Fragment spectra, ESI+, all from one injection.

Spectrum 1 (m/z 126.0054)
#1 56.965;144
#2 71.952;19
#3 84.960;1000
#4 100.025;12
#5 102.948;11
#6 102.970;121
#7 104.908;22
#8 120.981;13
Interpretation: Reads as inorganic or metal-containing ion. Confidence 0.80. Retention 23.0 min.

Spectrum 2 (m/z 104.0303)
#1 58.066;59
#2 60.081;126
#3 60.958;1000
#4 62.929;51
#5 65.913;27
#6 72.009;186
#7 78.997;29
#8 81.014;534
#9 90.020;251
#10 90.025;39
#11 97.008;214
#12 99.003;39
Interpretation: Formula: undetermined. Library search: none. Retention 22.9 min.

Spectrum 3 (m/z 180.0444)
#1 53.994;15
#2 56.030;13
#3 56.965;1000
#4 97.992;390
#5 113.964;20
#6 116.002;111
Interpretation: Reads as calcium adduct ion (CaC6H10N3O+). Confidence 0.94. Retention 22.9 min.

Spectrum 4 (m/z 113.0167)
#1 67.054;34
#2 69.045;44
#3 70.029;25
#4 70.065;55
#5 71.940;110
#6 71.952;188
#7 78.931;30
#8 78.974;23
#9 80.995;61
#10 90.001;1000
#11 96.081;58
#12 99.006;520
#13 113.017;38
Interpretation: Formula: undetermined. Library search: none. Retention 22.9 min.

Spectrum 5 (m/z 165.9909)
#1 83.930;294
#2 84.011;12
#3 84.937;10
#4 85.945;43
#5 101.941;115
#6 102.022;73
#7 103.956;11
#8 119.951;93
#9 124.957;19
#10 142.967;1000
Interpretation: Reads as inorganic or metal-containing ion. Confidence 0.80. Retention 22.8 min.

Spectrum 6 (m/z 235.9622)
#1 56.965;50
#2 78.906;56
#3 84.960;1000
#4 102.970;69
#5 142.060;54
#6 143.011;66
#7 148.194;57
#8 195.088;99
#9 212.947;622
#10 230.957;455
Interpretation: Reads as inorganic or metal-containing ion. Confidence 0.80. Retention 22.8 min.

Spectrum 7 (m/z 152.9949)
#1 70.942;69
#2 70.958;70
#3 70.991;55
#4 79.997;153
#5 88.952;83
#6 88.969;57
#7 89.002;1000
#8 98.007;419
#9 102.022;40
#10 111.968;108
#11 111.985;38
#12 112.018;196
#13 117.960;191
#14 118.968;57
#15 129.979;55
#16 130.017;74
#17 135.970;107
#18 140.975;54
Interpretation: Reads as inorganic or metal-containing ion. This scan alone may not settle the call. Confidence 0.78. Retention 22.9 min.

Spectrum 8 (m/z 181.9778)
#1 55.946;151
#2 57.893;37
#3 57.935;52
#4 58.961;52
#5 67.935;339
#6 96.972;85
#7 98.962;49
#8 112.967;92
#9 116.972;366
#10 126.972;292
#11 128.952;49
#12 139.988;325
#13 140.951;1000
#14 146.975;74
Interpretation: Reads as inorganic or metal-containing ion. Confidence 0.80. Retention 22.9 min.

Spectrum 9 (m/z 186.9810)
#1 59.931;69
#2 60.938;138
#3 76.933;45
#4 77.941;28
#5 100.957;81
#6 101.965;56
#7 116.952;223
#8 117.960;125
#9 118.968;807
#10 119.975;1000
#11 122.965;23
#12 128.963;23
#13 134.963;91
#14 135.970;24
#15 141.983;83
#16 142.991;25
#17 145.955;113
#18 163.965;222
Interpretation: Reads as inorganic or metal-containing ion. Confidence 0.80. Retention 22.8 min.

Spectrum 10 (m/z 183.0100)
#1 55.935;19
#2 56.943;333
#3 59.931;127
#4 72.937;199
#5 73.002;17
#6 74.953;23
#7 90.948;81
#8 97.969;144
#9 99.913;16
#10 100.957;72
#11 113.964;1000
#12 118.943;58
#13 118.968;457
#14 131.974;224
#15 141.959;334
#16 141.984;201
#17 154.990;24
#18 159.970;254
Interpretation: Reads as inorganic or metal-containing ion. Confidence 0.80. Retention 22.9 min.

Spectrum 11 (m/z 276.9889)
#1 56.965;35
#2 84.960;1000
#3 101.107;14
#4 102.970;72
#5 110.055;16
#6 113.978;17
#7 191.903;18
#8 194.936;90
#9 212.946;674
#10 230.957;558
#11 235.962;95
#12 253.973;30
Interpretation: Reads as inorganic or metal-containing ion. Confidence 0.80. Retention 22.8 min.

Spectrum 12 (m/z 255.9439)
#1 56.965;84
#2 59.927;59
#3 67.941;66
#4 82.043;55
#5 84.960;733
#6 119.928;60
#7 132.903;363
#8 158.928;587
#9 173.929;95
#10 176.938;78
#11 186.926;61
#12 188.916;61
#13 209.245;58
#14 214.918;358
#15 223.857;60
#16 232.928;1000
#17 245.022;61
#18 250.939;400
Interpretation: Reads as inorganic or metal-containing ion. Confidence 0.80. Retention 22.8 min.

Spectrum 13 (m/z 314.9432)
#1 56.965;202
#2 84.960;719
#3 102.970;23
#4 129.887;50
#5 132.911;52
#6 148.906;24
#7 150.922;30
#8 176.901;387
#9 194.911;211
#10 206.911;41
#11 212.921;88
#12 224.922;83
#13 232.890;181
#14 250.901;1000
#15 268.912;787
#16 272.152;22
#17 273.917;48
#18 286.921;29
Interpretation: Reads as inorganic or metal-containing ion. Confidence 0.80. Retention 22.8 min.

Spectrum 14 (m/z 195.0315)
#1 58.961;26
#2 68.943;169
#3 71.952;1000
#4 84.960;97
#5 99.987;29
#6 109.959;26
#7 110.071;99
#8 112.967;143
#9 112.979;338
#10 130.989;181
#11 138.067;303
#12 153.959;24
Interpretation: Reads as inorganic or metal-containing ion. Confidence 0.80. Retention 22.8 min.

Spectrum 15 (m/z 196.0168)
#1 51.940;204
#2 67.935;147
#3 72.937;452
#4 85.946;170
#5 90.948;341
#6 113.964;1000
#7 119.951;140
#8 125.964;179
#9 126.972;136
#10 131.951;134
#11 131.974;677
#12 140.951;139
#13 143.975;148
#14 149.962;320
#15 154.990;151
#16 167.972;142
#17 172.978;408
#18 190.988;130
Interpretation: Reads as inorganic or metal-containing ion. Confidence 0.80. Retention 22.9 min.

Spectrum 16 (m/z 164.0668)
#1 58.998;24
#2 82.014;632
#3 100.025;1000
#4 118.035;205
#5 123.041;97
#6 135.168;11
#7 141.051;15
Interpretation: Reads as magnesium adduct ion (MgC6H10N3O+). Confidence 0.56. Retention 22.8 min.

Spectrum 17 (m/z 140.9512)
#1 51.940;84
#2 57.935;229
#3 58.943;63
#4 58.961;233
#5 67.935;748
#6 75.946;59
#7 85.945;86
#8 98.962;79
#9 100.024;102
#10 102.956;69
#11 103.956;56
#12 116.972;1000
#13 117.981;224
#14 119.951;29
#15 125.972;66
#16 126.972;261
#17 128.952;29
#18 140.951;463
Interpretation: Reads as inorganic or metal-containing ion. Confidence 0.80. Retention 22.9 min.

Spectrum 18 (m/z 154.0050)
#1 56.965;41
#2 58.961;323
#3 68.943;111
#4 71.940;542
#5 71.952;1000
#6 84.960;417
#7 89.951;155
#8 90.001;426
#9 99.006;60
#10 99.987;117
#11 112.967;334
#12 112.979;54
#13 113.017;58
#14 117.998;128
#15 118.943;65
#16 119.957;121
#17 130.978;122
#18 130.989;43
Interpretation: Reads as inorganic or metal-containing ion. Confidence 0.80. Retention 22.9 min.

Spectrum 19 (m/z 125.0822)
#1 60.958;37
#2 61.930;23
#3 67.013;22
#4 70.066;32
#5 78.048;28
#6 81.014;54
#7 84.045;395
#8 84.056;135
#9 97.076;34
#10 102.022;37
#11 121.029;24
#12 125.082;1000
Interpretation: Tentative composition C5H9N4+. This spectrum alone may not be enough to confirm it. Retention 22.7 min.

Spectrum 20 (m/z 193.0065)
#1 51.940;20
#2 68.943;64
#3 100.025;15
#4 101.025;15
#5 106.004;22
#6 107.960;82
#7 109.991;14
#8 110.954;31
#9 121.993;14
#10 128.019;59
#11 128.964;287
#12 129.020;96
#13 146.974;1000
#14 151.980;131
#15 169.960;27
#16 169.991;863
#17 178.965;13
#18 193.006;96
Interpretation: Reads as inorganic or metal-containing ion. Confidence 0.80. Retention 22.9 min.

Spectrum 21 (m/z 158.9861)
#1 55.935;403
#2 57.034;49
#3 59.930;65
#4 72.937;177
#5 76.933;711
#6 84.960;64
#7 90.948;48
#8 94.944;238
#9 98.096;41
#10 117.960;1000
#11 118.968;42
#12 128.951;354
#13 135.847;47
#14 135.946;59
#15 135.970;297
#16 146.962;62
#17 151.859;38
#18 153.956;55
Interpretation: Reads as inorganic or metal-containing ion. Confidence 0.80. Retention 22.9 min.

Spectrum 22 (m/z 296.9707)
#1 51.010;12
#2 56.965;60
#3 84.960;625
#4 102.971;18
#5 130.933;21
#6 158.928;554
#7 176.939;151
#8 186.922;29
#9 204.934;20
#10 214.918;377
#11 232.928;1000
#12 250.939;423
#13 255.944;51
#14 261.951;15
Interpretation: Reads as inorganic or metal-containing ion. Confidence 0.80. Retention 22.8 min.

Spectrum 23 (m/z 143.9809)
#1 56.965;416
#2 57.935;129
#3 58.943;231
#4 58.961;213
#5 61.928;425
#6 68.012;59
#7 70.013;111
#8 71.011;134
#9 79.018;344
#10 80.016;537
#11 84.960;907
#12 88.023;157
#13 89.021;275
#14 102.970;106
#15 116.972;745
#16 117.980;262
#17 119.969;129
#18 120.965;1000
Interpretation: Reads as inorganic or metal-containing ion. Confidence 0.80. Retention 22.8 min.

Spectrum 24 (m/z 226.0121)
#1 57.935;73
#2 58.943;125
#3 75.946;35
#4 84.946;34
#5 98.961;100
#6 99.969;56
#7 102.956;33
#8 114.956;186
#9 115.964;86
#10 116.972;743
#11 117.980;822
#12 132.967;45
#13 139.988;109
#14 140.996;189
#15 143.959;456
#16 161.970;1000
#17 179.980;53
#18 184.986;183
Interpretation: Reads as inorganic or metal-containing ion. Confidence 0.80. Retention 22.8 min.

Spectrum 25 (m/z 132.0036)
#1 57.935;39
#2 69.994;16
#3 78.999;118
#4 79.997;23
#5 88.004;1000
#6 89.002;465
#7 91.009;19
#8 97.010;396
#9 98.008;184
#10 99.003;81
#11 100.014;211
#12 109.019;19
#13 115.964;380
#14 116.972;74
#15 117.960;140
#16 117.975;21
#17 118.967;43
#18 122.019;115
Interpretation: Reads as salt cluster ion (C3H4NO2Na2+). This scan alone may not settle the call. Confidence 0.80. Retention 22.8 min.

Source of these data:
Sample origin: Camellia sinensis
Mass spectrometer: Thermo Q-Exactive Focus
This injection: material: dark tea leaves; treatment: Liubao tea; factory: Guangxi Wuzhou Maosheng Tea Industry Co. Ltd; time: 6 years storage
Project: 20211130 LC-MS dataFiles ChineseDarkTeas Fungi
Keywords: Chinese dark teas, fungi
Accession: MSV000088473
